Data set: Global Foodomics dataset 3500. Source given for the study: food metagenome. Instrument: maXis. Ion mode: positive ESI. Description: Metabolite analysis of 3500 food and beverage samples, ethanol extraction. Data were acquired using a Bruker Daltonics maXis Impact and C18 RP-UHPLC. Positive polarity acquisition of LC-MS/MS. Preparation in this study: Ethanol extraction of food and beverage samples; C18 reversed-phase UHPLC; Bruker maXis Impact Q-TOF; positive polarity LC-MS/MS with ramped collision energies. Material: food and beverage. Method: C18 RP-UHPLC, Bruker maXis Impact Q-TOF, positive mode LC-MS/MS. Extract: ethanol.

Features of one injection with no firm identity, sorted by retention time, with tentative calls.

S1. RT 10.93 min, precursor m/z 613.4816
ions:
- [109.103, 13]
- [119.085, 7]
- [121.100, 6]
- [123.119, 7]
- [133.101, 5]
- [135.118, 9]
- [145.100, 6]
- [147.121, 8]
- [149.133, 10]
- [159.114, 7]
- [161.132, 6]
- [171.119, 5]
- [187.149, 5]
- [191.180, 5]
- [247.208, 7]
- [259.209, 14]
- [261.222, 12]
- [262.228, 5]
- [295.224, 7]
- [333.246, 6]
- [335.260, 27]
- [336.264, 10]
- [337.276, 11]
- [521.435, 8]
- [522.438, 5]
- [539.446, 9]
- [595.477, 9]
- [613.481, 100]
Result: Composition C39H65O5+; not identified further. This scan alone may not settle the call.

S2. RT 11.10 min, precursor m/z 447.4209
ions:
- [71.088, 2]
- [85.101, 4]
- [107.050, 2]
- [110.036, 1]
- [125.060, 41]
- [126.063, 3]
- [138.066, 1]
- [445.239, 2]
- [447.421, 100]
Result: Ranked ion formulas (unconfirmed): C30H55O2+, score 0.71. If C30H55O2+: assigned ions: 125.060 C7H9O2+, 107.050 C7H7O+, 85.101 C6H13+. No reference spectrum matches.

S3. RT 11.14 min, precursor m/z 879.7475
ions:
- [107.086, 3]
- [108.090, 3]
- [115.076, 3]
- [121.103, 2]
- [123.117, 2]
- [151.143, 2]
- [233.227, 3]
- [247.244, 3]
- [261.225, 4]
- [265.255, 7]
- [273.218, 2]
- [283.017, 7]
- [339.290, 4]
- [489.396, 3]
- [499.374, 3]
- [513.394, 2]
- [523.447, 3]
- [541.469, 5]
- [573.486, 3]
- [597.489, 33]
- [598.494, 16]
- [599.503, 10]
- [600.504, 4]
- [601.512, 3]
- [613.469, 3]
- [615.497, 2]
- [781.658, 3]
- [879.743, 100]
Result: Tentative composition C57H99O6+.
Peaks:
  107.086 = C8H11+
  115.076 = C6H11O2+
  123.117 = C9H15+
  233.227 = C17H29+
  339.290 = C21H39O3+
  489.396 = C31H53O4+
  513.394 = C33H53O4+
  597.489 = C39H65O4+
  599.503 = C39H67O4+
  615.497 = C39H67O5+
  879.743 = C57H99O6+ precursor

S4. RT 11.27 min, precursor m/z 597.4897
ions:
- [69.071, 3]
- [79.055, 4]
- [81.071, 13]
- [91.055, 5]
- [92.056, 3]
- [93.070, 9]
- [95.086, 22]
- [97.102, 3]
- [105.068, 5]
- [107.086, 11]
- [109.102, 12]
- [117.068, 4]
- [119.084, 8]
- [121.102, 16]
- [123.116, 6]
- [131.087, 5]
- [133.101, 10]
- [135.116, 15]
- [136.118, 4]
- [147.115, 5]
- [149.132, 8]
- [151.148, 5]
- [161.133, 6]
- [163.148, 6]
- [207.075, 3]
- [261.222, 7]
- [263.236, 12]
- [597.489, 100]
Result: Tentative composition C39H65O4+.
Peaks:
  79.055 = C6H7+
  81.071 = C6H9+
  91.055 = C7H7+
  93.070 = C7H9+
  95.086 = C7H11+
  107.086 = C8H11+
  109.102 = C8H13+
  121.102 = C9H13+
  123.116 = C9H15+
  131.087 = C10H11+
  133.101 = C10H13+
  151.148 = C11H19+
  161.133 = C12H17+
  163.148 = C12H19+
  261.222 = C18H29O+
  597.489 = C39H65O4+ precursor

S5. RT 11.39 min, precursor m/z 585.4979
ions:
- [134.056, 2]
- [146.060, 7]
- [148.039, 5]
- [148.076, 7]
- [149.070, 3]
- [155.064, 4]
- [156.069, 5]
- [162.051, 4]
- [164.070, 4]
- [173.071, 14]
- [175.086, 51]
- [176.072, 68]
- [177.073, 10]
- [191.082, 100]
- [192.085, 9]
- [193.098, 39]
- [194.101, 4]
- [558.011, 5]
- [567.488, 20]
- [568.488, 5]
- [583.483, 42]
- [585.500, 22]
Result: Tentative composition C37H65N2O3+. Confidence 0.60.
Structure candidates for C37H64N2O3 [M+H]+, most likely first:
  n-heptacosanoyl-4,5-dihydroxytryptamine, CCCCCCCCCCCCCCCCCCCCCCCCCCC(=O)NCCc1c[nH]c2ccc(O)c(O)c12 19%
  CCCCCCCCCCCCCCCCCCCCCCCCCCC(=O)NCCc1c[nH]c2cc(O)c(O)cc12 (in silico) 5%
  not listed 76%
Peaks:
  146.060 = C9H8NO+
  148.039 = C8H6NO2+
  148.076 = C9H10NO+
  173.071 = C10H9N2O+
  175.086 = C10H11N2O+
  176.072 = C10H10NO2+
  191.082 = C10H11N2O2+
  193.098 = C10H13N2O2+
  567.488 = C37H63N2O2+ loss of H2O
  585.500 = C37H65N2O3+ precursor

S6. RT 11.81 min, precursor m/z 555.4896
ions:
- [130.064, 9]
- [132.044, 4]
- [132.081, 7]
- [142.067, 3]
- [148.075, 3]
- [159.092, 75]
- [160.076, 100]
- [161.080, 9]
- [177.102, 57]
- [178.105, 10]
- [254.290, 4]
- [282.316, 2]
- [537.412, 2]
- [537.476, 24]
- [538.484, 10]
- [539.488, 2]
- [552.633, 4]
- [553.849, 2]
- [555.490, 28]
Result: Likely N-[2-(5-hydroxy-1H-indol-3-yl)ethyl]hexacosanamide, CCCCCCCCCCCCCCCCCCCCCCCCCC(=O)NCCc1c[nH]c2ccc(O)cc12 or a close isomer (C36H62N2O2, [M+H]+). Confidence 0.77.
Structure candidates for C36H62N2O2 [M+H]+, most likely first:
  N-[2-(5-hydroxy-1H-indol-3-yl)ethyl]hexacosanamide, CCCCCCCCCCCCCCCCCCCCCCCCCC(=O)NCCc1c[nH]c2ccc(O)cc12 77%
  not listed 23%
Peaks:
  130.064 = C9H8N+
  132.081 = C9H10N+
  159.092 = C10H11N2+
  160.076 = C10H10NO+
  177.102 = C10H13N2O+
  555.490 = C36H63N2O2+ precursor
